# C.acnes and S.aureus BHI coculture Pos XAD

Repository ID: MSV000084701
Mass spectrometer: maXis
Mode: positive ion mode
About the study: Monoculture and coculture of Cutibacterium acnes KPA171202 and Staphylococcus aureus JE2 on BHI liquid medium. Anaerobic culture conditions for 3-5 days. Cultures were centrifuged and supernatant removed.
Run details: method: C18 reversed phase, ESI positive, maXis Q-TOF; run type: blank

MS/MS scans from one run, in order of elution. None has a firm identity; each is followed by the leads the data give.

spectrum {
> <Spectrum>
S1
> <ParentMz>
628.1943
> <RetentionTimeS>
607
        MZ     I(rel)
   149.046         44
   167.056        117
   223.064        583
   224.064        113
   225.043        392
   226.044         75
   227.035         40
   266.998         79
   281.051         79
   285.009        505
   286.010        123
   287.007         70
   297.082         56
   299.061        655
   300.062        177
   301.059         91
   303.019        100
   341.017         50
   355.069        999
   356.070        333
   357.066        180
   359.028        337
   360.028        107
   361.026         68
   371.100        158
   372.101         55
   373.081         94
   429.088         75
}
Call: Reads as siloxane background ion. Estimated probability 0.95.

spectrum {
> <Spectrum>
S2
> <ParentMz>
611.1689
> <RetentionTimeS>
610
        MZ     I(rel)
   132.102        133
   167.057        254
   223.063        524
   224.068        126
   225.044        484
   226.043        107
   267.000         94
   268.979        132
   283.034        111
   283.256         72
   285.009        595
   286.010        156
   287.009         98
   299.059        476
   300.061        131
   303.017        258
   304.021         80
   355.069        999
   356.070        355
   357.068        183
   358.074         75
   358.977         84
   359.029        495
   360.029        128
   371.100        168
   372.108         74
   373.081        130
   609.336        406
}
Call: Reads as siloxane background ion. Estimated probability 0.95.

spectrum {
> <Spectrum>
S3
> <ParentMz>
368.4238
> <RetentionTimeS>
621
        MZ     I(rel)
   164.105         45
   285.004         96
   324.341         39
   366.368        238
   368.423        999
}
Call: Ion formula probably C25H54N+.

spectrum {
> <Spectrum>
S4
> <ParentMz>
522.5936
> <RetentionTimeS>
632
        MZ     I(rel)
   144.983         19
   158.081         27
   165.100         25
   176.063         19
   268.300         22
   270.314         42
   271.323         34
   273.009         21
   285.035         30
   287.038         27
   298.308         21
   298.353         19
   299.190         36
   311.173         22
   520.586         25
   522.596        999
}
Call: Ion formula probably C36H76N+. A better scan would help confirm this.

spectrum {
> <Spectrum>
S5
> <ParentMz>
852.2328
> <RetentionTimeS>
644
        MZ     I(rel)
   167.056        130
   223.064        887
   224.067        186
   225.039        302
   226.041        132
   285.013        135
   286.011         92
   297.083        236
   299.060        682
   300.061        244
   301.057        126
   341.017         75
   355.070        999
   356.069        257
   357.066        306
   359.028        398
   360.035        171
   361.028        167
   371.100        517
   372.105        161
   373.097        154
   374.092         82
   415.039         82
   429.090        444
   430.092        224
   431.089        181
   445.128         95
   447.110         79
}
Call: Reads as siloxane background ion. Estimated probability 0.95.

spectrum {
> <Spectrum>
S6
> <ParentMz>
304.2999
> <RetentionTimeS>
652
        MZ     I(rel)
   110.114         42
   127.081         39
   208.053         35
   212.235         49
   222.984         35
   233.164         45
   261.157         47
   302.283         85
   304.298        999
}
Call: Ion formula C21H38N+; adduct and structure open.

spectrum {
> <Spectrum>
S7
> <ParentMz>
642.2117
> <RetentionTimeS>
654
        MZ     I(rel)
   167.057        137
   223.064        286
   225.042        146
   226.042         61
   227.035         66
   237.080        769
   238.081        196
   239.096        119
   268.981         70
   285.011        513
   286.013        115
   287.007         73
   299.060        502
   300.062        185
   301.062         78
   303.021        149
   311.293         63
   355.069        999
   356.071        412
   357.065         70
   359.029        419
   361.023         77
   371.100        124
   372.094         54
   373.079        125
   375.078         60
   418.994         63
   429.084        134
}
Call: Reads as siloxane background ion. Estimated probability 0.95.

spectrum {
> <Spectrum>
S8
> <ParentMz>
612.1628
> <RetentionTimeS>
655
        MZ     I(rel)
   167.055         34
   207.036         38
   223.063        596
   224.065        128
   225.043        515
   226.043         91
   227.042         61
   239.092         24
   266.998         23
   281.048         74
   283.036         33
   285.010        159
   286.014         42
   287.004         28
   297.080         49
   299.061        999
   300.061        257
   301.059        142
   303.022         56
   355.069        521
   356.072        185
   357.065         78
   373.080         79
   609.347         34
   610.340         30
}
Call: Reads as siloxane background ion. Estimated probability 0.95.

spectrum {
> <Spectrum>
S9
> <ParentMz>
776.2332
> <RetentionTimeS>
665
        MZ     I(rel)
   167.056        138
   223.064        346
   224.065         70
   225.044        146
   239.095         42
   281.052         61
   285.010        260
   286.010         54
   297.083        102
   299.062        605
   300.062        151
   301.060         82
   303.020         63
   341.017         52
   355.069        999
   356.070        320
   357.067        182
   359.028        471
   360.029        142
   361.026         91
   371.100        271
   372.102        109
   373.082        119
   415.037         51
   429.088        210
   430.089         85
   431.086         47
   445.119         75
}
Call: Reads as siloxane background ion. Estimated probability 0.95.

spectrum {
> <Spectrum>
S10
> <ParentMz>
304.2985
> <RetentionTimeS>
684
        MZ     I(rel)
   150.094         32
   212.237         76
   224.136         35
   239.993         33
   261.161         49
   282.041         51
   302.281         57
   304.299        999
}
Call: Ion formula C21H38N+; adduct and structure open.

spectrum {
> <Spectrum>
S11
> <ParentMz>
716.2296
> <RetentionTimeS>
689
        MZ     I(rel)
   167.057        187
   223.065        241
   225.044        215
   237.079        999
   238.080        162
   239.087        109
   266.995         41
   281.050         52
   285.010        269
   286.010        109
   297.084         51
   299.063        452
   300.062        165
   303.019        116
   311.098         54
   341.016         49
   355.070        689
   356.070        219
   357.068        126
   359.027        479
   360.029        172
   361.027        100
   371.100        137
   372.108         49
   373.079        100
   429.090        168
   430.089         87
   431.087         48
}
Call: Reads as siloxane background ion. Estimated probability 0.95.

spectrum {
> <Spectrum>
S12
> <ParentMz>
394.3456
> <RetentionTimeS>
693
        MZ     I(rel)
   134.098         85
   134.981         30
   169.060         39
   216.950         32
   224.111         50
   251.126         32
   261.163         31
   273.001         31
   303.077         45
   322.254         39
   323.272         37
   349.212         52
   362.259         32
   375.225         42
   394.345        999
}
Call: Ion formula probably C28H44N+.

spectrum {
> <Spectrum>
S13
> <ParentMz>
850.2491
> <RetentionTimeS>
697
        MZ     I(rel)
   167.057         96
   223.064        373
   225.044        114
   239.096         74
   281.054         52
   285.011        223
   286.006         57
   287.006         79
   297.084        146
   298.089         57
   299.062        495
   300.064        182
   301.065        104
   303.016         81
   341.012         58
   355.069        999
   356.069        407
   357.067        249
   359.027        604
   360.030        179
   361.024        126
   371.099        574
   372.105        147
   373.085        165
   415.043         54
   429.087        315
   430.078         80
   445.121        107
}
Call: Reads as siloxane background ion. Estimated probability 0.95.

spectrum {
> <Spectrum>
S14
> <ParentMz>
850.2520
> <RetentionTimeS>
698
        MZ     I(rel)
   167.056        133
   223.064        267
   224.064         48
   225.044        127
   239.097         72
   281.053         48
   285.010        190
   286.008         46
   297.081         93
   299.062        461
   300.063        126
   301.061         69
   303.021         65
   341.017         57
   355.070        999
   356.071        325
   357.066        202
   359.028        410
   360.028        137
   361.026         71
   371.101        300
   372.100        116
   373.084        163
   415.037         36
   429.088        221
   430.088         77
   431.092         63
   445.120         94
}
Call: Reads as siloxane background ion. Estimated probability 0.95.

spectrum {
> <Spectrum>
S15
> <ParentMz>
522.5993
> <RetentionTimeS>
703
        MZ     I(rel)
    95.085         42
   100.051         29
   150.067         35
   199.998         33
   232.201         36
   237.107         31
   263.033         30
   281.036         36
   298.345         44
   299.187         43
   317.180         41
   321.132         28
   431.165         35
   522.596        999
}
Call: Ion formula probably C36H76N+. A better scan would help confirm this.

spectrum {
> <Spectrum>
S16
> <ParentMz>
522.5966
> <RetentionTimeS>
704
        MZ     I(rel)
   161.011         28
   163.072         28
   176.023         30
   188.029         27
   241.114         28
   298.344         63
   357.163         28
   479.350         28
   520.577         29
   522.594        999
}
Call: Ion formula C36H76N+; adduct and structure open.

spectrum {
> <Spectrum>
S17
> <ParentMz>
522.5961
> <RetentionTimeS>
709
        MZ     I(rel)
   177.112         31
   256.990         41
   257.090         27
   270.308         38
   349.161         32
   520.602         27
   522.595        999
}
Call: Ion formula probably C36H76N+.

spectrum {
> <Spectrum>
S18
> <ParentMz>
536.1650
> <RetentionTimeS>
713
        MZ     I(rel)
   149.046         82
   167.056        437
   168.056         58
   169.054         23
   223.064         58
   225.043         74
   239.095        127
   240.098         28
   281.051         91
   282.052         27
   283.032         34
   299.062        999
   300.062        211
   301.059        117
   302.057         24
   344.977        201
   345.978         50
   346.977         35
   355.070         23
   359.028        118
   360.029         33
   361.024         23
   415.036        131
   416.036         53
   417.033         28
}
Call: Reads as siloxane background ion. Estimated probability 0.95.

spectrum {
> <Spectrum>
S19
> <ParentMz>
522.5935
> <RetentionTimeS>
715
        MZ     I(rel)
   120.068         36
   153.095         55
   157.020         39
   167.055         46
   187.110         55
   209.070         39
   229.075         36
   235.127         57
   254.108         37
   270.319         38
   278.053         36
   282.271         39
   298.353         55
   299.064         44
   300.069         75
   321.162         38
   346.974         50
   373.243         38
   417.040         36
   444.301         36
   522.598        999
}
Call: Ion formula probably C36H76N+. A better scan would help confirm this.
